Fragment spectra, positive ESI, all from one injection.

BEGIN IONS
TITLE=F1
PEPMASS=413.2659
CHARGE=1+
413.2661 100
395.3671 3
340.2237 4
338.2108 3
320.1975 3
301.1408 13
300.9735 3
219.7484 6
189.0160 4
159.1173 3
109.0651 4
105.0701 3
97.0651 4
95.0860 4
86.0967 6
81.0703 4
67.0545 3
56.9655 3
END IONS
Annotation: By mass alone: 159.1173 C12H15+, 109.0651 C7H9O+, 105.0701 C8H9+, 97.0651 C6H9O+, 95.0860 C7H11+, 86.0967 C5H12N+, 81.0703 C6H9+, 67.0545 C5H7+. Eluted at 7.4 min. Energy setting: 40.

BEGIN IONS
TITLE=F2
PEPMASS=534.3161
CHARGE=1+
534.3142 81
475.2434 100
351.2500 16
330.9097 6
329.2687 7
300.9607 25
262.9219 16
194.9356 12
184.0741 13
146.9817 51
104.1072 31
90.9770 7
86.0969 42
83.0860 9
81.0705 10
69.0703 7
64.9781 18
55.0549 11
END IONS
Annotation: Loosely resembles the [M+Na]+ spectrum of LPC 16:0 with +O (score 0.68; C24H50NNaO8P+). Precursor loses C3H9N to 475.2434. By mass alone: 104.1072 C5H14NO+, 86.0969 C5H12N+, 83.0860 C6H11+, 81.0705 C6H9+, 69.0703 C5H9+, 55.0549 C4H7+. Eluted at 7.4 min. Energy setting: 40.

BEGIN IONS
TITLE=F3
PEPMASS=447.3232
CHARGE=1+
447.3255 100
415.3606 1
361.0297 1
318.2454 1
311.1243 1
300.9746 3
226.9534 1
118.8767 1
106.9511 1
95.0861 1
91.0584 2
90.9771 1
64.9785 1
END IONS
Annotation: Best ion formula, uncertain: C29H44NaO2+. This ion alone may not settle the call. Eluted at 7.5 min. Energy setting: 40.

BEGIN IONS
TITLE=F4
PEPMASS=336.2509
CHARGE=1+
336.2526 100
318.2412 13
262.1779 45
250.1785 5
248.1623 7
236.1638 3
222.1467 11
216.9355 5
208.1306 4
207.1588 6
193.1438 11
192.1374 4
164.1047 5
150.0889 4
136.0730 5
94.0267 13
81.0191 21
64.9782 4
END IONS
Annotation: Best ion formula, uncertain: C18H35NNaO3+. This ion alone may not settle the call. Eluted at 7.5 min. Energy setting: 40.
Fragment ions: 94.0267 = C3H5NNaO+; 136.0730 = C6H11NNaO+; 150.0889 = C7H13NNaO+ loss of C11H22O2; 164.1047 = C8H15NNaO+ loss of C10H20O2; 192.1374 = C10H19NNaO+ loss of C8H16O2; 208.1306 = C10H19NNaO2+ loss of C8H16O; 222.1467 = C11H21NNaO2+ loss of C7H14O; 236.1638 = C12H23NNaO2+ loss of C6H12O; 248.1623 = C13H23NNaO2+ loss of C5H12O; 250.1785 = C13H25NNaO2+ loss of C5H10O; 262.1779 = C14H25NNaO2+ loss of C4H10O; 318.2412 = C18H33NNaO2+ loss of H2O; 336.2526 = precursor

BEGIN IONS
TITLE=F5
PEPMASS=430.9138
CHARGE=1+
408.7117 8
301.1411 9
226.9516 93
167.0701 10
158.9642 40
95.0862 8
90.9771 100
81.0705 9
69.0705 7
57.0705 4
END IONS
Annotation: Reads as inorganic or metal-containing ion. The spectrum may be mixed. Eluted at 7.5 min. Energy setting: 40.

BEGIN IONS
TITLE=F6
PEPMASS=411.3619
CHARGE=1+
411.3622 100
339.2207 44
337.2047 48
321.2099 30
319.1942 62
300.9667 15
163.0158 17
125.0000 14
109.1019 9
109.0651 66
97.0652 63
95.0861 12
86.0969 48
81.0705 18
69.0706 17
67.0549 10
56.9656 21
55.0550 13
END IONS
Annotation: By mass alone: 109.1019 C8H13+, 109.0651 C7H9O+, 97.0652 C6H9O+, 95.0861 C7H11+, 86.0969 C5H12N+, 81.0705 C6H9+, 69.0706 C5H9+, 67.0549 C5H7+, 55.0550 C4H7+. The spectrum may be mixed. Eluted at 7.5 min. Energy setting: 40.

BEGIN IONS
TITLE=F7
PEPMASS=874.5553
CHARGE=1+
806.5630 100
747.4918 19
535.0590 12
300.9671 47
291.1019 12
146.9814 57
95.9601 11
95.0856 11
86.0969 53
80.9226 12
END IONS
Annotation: By mass alone: 95.0856 C7H11+, 86.0969 C5H12N+. Eluted at 7.5 min. Energy setting: 40.

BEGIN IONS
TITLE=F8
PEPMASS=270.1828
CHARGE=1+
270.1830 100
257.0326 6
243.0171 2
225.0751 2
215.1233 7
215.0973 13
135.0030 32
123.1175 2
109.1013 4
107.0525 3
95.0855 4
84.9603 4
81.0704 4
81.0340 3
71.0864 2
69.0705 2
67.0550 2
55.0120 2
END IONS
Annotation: The ion is C16H25NNaO+. This ion alone may not settle the call. Eluted at 7.5 min. Energy setting: 40.

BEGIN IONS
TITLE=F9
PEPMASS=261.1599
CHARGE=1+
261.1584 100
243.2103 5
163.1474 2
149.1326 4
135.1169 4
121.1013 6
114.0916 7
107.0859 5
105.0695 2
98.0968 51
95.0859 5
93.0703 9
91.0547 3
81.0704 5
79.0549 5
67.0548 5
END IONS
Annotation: Ranked ion formulas (unconfirmed): C15H21N2O2+ 0.94. Top candidate: [M+H]+ of C15H20N2O2. If C15H21N2O2+: fragments: 149.1326 C11H17+, 135.1169 C10H15+, 121.1013 C9H13+, 114.0916 C6H12NO+, 107.0859 C8H11+, 105.0695 C8H9+, 98.0968 C6H12N+, 95.0859 C7H11+, 93.0703 C7H9+, 91.0547 C7H7+, 81.0704 C6H9+, 79.0549 C6H7+, 67.0548 C5H7+. The spectrum may be mixed. Eluted at 7.5 min. Energy setting: 40.

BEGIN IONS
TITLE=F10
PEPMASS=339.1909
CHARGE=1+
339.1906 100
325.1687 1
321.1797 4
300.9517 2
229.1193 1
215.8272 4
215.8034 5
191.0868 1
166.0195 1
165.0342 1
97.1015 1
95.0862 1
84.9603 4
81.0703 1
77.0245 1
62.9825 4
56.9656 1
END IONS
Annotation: By mass alone: 97.1015 C7H13+, 95.0862 C7H11+, 81.0703 C6H9+. The spectrum may be mixed. Eluted at 7.5 min. Energy setting: 40.

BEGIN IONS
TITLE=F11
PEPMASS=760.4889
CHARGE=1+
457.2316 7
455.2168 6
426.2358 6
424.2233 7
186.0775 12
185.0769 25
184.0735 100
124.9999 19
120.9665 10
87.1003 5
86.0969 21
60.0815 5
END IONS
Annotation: Best ion formula, uncertain: C41H72NNaO8P+. Class: Glycerophospholipids. The spectrum may be mixed. Eluted at 7.5 min. Energy setting: 40.
Fragment ions: 60.0815 = C3H10N+; 86.0969 = C5H12N+; 424.2233 = C20H36NNaO5P+; 455.2168 = C21H37NaO7P+

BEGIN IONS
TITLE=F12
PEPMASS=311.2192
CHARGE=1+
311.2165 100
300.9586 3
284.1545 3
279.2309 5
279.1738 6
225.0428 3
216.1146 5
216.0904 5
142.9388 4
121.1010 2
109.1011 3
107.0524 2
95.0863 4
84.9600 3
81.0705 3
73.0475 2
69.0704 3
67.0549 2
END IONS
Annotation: By mass alone: 109.1011 C8H13+, 95.0863 C7H11+, 81.0705 C6H9+, 69.0704 C5H9+, 67.0549 C5H7+. The spectrum may be mixed. Eluted at 7.5 min. Energy setting: 40.

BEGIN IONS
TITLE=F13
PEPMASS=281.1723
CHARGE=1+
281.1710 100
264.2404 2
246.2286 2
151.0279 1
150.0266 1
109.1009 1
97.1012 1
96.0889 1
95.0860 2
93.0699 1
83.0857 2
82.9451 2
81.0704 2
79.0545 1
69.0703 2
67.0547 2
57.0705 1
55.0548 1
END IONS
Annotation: By mass alone: 109.1009 C8H13+, 97.1012 C7H13+, 95.0860 C7H11+, 83.0857 C6H11+, 81.0704 C6H9+, 79.0545 C6H7+, 69.0703 C5H9+, 67.0547 C5H7+, 57.0705 C4H9+, 55.0548 C4H7+. Eluted at 7.5 min. Energy setting: 40.

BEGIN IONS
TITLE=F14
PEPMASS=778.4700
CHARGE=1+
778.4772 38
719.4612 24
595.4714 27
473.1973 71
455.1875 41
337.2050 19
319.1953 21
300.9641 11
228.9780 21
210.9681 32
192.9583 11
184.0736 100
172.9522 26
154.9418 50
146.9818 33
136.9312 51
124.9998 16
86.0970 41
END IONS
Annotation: By mass alone: 86.0970 C5H12N+. The spectrum may be mixed. Eluted at 7.5 min. Energy setting: 40.

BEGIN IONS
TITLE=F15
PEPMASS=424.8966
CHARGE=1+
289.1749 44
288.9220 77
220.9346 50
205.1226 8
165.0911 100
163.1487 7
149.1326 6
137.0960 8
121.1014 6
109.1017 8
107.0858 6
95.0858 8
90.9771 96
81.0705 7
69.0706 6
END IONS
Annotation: By mass alone: 163.1487 C12H19+, 149.1326 C11H17+, 121.1014 C9H13+, 109.1017 C8H13+, 107.0858 C8H11+, 95.0858 C7H11+, 81.0705 C6H9+, 69.0706 C5H9+. The spectrum may be mixed. Eluted at 7.5 min. Energy setting: 40.

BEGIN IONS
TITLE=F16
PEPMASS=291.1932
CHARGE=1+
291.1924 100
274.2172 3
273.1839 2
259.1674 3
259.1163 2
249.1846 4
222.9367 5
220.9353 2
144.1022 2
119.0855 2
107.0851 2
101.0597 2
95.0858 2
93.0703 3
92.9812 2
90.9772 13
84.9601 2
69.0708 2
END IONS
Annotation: Best ion formula, uncertain: C16H28NaO3+. The spectrum may be mixed. Eluted at 7.5 min. Energy setting: 40.

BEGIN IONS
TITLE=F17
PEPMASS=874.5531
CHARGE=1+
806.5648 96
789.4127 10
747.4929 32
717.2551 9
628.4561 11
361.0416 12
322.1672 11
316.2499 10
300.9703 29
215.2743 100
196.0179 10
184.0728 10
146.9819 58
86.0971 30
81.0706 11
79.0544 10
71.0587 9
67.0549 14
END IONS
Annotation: By mass alone: 86.0971 C5H12N+, 81.0706 C6H9+, 79.0544 C6H7+, 67.0549 C5H7+. Eluted at 7.5 min. Energy setting: 40.

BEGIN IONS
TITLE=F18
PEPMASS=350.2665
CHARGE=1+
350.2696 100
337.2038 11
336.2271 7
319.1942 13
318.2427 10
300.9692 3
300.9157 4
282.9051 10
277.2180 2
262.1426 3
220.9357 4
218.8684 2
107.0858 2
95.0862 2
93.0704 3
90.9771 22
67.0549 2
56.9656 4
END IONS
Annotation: Best ion formula, uncertain: C19H37NNaO3+. This ion alone may not settle the call. Eluted at 7.5 min. Energy setting: 40.

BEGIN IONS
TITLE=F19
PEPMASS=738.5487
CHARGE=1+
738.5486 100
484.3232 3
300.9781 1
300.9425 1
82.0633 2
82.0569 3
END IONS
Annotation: Best ion formula, uncertain: C40H77NNaO9+. This ion alone may not settle the call. Eluted at 7.5 min. Energy setting: 40.

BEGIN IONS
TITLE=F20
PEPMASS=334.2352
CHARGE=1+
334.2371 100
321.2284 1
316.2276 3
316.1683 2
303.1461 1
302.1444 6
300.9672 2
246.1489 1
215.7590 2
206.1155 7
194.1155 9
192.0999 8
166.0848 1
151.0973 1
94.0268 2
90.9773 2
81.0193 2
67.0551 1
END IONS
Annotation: By mass alone: 67.0551 C5H7+. Eluted at 7.5 min. Energy setting: 40.

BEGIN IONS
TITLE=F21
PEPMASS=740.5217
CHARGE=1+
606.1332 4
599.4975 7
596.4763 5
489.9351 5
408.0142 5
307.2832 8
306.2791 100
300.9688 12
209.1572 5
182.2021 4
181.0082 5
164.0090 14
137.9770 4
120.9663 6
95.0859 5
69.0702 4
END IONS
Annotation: [M+H]+ of C41H74NO8P; a weak lead is LNAPE 18:2/N-18:2, CCCCCC=CCC=CCCCCCCCC(=O)NCCOP(=O)(O)OCC(O)COC(=O)CCCCCCCC=CCC=CCCCCC or something close to it. Class: Glycerophospholipids. Eluted at 7.5 min. Energy setting: 40.
Chance of each structure for C41H74NO8P [M+H]+: LNAPE 18:2/N-18:2, CCCCCC=CCC=CCCCCCCCC(=O)NCCOP(=O)(O)OCC(O)COC(=O)CCCCCCCC=CCC=CCCCCC: 67%; none of these: 33%
Fragment ions: 69.0702 = C5H9+; 95.0859 = C7H11+; 306.2791 = C20H36NO+

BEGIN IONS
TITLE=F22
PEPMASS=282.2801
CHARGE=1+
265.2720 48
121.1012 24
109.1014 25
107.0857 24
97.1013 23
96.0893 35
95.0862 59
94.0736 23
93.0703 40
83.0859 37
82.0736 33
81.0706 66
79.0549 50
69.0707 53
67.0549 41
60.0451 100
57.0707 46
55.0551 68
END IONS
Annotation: Best ion formula, uncertain: C18H36NO+. Eluted at 7.5 min. Energy setting: 40.
Chance of each structure for C18H35NO [M+H]+: 2-aminooctadeca-4,8-dien-1-ol, CCCCCCCCCC=CCCC=CCC(N)CO: 31%; none of these: 69%
Fragment ions: 55.0551 = C4H7+; 57.0707 = C4H9+; 60.0451 = C2H6NO+; 67.0549 = C5H7+; 69.0707 = C5H9+; 79.0549 = C6H7+; 81.0706 = C6H9+; 83.0859 = C6H11+ loss of C12H25NO; 93.0703 = C7H9+ loss of C11H27NO; 95.0862 = C7H11+ loss of C11H25NO; 97.1013 = C7H13+ loss of C11H23NO; 107.0857 = C8H11+ loss of C10H25NO; 109.1014 = C8H13+ loss of C10H23NO; 121.1012 = C9H13+ loss of C9H23NO

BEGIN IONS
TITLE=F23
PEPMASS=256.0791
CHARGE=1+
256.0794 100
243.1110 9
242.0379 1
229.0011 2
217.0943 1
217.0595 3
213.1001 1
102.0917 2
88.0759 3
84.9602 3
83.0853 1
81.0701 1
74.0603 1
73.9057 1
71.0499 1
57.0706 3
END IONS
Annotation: By mass alone: 102.0917 C5H12NO+, 88.0759 C4H10NO+, 74.0603 C3H8NO+, 71.0499 C4H7O+, 57.0706 C4H9+. Eluted at 7.5 min. Energy setting: 40.

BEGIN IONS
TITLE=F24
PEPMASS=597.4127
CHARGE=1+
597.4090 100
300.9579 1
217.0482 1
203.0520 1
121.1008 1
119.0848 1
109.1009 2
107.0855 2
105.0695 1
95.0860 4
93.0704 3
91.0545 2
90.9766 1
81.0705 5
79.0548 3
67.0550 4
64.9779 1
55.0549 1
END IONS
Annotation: By mass alone: 109.1009 C8H13+, 107.0855 C8H11+, 105.0695 C8H9+, 95.0860 C7H11+, 93.0704 C7H9+, 91.0545 C7H7+, 81.0705 C6H9+, 79.0548 C6H7+, 67.0550 C5H7+, 55.0549 C4H7+. Eluted at 7.5 min. Energy setting: 40.

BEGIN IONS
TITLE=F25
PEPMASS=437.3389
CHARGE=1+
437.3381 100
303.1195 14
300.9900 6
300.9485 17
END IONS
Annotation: The ion is C28H46NaO2+. This ion alone may not settle the call. The spectrum may be mixed. Eluted at 7.5 min. Energy setting: 40.

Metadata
Source: Triticum aestivum
Instrument: Thermo Q Exactive HF-X Orbitrap
Sample metadata: extract: 80% methanol; strain: Zhengmai 7698; material: grain; method: positive polarity, C18; cultivar: ZM7698; chromatography: Reversed phase; Thermo Hypersil GOLD C18 (100 x 2.1mm, 1.9um)
Project: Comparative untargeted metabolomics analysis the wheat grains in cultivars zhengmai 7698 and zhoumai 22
